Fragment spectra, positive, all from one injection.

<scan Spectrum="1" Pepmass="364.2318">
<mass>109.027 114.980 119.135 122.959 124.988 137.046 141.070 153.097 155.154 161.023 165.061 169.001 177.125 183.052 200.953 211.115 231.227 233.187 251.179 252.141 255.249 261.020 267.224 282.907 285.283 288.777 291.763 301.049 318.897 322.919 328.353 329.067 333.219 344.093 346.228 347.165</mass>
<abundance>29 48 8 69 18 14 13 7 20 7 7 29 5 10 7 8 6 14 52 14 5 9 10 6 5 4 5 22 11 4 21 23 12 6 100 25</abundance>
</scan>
Not annotated. Retention time: 49.7 min. Collision energy 35.

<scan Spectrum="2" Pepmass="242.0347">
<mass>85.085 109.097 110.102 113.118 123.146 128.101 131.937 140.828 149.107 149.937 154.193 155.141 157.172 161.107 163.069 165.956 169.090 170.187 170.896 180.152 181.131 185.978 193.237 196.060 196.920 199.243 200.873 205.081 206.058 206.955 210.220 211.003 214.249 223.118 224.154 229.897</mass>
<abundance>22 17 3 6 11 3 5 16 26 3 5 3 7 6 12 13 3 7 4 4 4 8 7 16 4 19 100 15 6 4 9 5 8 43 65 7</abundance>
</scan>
No annotation. Retention time: 50.6 min. Collision energy 35.

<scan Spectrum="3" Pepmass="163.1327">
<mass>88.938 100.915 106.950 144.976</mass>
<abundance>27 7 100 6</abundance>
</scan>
Tentative composition C8H19O3+. Much of the strong signal is not assigned to this ion. The spectrum may be mixed. Retention time: 51.6 min. Collision energy 35.

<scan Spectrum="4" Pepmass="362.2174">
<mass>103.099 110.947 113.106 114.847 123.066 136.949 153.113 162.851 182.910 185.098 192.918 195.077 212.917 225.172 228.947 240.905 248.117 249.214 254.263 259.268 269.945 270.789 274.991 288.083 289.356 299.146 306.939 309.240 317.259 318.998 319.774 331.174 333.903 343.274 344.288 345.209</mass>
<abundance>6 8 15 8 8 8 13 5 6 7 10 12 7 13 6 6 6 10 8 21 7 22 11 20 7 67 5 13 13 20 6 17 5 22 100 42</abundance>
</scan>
Neutral losses: CH5N to 331.174. Retention time: 52.6 min. Collision energy 35.

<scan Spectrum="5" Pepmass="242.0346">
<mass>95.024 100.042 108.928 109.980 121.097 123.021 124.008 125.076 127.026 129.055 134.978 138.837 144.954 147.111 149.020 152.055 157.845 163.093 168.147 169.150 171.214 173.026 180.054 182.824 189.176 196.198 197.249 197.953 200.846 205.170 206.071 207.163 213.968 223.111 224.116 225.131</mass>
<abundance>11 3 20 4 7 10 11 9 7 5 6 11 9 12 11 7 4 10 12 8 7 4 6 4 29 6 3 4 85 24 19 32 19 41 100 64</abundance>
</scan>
Not annotated. Retention time: 52.7 min. Collision energy 35.

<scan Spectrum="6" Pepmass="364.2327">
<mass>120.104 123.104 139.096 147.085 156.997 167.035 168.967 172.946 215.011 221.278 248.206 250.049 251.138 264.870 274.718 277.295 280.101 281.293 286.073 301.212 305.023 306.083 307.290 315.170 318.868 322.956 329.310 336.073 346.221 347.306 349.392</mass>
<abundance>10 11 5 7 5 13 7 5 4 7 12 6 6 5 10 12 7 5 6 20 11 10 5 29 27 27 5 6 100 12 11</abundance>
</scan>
Formula candidates: C17H34NO7+, score 0.33. Retention time: 53.4 min. Collision energy 35.

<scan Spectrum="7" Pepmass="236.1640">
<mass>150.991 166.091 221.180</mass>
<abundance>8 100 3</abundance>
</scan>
Tentative composition C14H22NO2+. Much of the strong signal is not assigned to this ion. Retention time: 54.9 min. Collision energy 35.

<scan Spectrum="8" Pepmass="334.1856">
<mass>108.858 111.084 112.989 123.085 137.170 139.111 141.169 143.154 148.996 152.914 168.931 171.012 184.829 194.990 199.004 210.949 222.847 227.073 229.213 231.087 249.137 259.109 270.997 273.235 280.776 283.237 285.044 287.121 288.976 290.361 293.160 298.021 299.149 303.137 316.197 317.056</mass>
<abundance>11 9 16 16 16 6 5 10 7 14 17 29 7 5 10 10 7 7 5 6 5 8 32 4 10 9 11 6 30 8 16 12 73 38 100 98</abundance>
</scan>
Neutral losses: H2O + NH3 to 299.149. The spectrum may be mixed. Retention time: 55.2 min. Collision energy 35.

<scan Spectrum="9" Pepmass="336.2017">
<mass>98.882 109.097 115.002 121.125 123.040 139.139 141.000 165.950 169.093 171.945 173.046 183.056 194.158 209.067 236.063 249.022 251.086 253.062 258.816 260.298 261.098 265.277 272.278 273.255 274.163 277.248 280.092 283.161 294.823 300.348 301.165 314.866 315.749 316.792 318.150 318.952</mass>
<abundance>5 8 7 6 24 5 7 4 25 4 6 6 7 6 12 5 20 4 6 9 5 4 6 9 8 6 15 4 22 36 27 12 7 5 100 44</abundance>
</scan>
Neutral losses: H2O + NH3 to 301.165. Retention time: 55.3 min. Collision energy 35.

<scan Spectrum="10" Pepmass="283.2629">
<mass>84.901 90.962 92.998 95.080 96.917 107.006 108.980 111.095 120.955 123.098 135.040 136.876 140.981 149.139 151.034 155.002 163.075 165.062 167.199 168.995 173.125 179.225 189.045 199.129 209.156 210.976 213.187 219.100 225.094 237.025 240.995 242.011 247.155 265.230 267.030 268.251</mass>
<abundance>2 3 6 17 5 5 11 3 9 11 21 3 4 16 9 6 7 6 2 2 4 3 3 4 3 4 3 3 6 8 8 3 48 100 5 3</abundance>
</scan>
Tentative composition C18H35O2+. Much of the strong signal is not assigned to this ion. Retention time: 56.4 min. Collision energy 35.

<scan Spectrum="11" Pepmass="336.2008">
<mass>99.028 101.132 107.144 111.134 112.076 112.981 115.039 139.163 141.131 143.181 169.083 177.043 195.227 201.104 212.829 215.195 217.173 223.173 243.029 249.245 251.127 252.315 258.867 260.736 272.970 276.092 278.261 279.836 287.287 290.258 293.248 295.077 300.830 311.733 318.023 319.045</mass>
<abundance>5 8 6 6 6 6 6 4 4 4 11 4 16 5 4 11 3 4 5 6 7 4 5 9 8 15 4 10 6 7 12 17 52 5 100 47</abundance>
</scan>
No confident match or formula. Retention time: 57.3 min. Collision energy 35.

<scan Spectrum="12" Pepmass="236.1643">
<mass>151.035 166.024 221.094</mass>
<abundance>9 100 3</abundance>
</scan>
Tentative composition C14H22NO2+. This scan alone may not settle the call. Much of the strong signal is not assigned to this ion. Retention time: 57.4 min. Collision energy 35.

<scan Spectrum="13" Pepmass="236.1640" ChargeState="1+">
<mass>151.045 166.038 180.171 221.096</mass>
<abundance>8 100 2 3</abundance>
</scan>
The ion is C14H22NO2+. This scan alone may not settle the call. Much of the strong signal is not assigned to this ion. The spectrum may be mixed. Retention time: 57.8 min. Collision energy 35.

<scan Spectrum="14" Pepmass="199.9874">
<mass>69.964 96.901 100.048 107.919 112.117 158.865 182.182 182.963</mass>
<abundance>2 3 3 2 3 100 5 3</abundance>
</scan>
Likely inorganic or metal-containing ion. Estimated probability 0.65. The spectrum may be mixed. Retention time: 58.1 min. Collision energy 35.

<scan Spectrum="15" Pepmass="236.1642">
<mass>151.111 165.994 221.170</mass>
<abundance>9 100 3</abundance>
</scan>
The ion is C14H22NO2+. This scan alone may not settle the call. Much of the strong signal is not assigned to this ion. Retention time: 58.7 min. Collision energy 35.

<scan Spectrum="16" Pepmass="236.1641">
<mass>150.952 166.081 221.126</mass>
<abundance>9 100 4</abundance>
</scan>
Tentative composition C14H22NO2+. Much of the strong signal is not assigned to this ion. Retention time: 60.0 min. Collision energy 35.

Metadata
MS platform: LTQ-FT (Thermo Fisher Scientific)
Sample metadata: blank or medium control
Data set: LC-MS analysis of parsley
Repository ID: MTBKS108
